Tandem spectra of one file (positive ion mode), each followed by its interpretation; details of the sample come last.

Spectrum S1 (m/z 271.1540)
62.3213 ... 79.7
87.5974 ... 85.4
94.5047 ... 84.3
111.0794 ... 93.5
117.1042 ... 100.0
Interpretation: Tentative composition C14H23O5+. This ion alone may not settle the call. Some main peaks are unassigned, so the spectrum may be mixed. The spectrum may be mixed. Retention 401 s. CE 30.

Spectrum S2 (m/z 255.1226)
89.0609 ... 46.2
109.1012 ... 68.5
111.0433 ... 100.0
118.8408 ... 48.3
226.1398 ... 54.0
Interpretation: The ion is C13H19O5+. This scan alone may not settle the call. Confidence 0.91. The spectrum may be mixed. Retention 401 s. CE 30.
Assigned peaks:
109.1012 = C8H13+
111.0433 = C6H7O2+

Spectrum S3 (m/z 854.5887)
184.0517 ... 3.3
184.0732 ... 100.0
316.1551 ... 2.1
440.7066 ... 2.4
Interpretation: A weak lead: PS 41:4, C47H84NO10P, [M+H]+. This scan alone may not settle the call. Confidence 0.67. Retention 401 s. CE 30.
Assigned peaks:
184.0732 = C5H15NO4P+

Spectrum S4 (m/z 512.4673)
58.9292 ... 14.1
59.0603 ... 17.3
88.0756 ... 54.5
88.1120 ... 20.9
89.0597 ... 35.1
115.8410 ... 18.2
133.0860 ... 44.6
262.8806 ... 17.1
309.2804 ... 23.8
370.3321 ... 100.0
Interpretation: Tentative composition C31H62NO4+. Retention 401 s. CE 30.

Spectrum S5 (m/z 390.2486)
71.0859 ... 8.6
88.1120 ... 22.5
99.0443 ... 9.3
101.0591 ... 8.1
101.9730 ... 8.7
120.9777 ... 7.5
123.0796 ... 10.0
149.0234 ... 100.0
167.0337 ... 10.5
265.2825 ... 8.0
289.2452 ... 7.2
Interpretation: Fragments with one fitting formula: 99.0443 C5H7O2+, 88.1120 C5H14N+, 71.0859 C5H11+. Retention 402 s. CE 30.

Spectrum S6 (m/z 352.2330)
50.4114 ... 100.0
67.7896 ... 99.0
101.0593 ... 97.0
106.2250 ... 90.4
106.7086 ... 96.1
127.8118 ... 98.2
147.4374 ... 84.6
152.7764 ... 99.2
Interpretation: The ion is C16H34NO7+. This ion alone may not settle the call. Some main peaks are unassigned, so the spectrum may be mixed. Retention 402 s. CE 30.

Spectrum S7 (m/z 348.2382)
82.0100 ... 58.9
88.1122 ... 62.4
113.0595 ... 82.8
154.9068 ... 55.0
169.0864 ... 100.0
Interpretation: Tentative composition C17H34NO6+. This ion alone may not settle the call. Confidence 0.73. The spectrum may be mixed. Retention 402 s. CE 30.
Assigned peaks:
88.1122 = C5H14N+
113.0595 = C6H9O2+
169.0864 = C9H13O3+

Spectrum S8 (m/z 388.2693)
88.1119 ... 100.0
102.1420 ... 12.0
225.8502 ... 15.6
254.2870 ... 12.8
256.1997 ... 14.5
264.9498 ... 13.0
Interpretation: Tentative formulas, best first: C20H38NO6+ (score 0.17, explains 35%). Fragments with one fitting formula: 88.1119 C5H14N+. The spectrum may be mixed. Retention 402 s. CE 30.

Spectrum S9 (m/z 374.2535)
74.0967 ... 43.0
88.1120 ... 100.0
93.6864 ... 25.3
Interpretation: Tentative composition C19H36NO6+. Confidence 0.57. The spectrum may be mixed. Retention 402 s. CE 30.
Assigned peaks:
74.0967 = C4H12N+
88.1120 = C5H14N+

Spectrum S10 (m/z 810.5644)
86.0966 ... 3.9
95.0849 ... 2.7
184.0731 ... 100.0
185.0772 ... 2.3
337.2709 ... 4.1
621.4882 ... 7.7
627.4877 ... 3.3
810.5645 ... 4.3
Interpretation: Tentative composition C45H81NO9P+. Confidence 0.59. The spectrum may be mixed. Retention 402 s. CE 30.
Assigned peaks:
184.0731 = C5H15NO4P+
810.5645 = C45H81NO9P+ precursor

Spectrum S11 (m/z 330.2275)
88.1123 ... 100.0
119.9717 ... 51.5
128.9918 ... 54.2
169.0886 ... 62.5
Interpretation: Tentative composition C17H32NO5+. Confidence 0.59. The spectrum may be mixed. Retention 402 s. CE 30.
Assigned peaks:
88.1123 = C5H14N+
169.0886 = C12H11N+•

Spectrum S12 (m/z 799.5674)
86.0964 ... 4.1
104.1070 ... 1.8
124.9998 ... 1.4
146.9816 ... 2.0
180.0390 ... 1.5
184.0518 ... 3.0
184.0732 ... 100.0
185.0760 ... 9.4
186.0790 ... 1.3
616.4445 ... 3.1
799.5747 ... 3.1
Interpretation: Likely the lipid PC 36:4;O (C44H80NO9P, [M+H]+). What was isolated is the M+1 isotope of that ion. Confidence 0.88. Retention 402 s. CE 30.

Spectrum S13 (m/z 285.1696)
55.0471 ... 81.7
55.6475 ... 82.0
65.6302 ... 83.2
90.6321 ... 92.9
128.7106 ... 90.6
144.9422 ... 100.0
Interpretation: Tentative composition C15H25O5+. This ion alone may not settle the call. Some main peaks are unassigned, so the spectrum may be mixed. Retention 402 s. CE 30.

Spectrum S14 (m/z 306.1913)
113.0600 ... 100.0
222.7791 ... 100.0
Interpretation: Tentative composition C14H28NO6+. This ion alone may not settle the call. Confidence 0.83. Retention 402 s. CE 30.
Assigned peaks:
113.0600 = C6H9O2+

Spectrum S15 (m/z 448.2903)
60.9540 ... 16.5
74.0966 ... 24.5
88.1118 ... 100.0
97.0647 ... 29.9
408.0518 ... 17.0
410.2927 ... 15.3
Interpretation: Tentative formulas, best first: C22H42NO8+ (score 0.64, explains 63%). Fragments with one fitting formula: 97.0647 C6H9O+, 88.1118 C5H14N+, 74.0966 C4H12N+. Retention 403 s. CE 30.

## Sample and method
Organism: Caenorhabditis elegans
Acquired on: Thermo Orbitrap ID-X Tribrid
Run details: medium: NGM plates with OP50, 51 mM NaCl; material: whole worms (day 1 adults); method: positive mode lipidomics, C18; genotype: osm-8(dr170) mutant; time: day 1 adult; sample source: C.Elegans tissue
Title: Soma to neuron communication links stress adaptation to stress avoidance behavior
